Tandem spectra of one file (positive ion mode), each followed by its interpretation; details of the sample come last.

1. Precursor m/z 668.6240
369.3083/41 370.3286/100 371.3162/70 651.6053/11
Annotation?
Best ion formula, uncertain: C45H80NO2+. The selected precursor is its M+2 isotope peak. Retention 28.3 min.

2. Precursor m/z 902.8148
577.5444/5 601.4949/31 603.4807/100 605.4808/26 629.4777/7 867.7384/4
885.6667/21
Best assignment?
Ion formula C57H108NO6+; adduct and structure open. A better scan would help confirm this. Retention 28.3 min.

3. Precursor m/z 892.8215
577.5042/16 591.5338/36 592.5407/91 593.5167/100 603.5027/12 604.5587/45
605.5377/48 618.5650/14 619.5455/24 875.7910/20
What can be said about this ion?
Best ion formula, uncertain: C56H108NO6+. The selected precursor is its M+2 isotope peak. Retention 28.4 min.

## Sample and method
Instrument: LTQ Velos ETD
This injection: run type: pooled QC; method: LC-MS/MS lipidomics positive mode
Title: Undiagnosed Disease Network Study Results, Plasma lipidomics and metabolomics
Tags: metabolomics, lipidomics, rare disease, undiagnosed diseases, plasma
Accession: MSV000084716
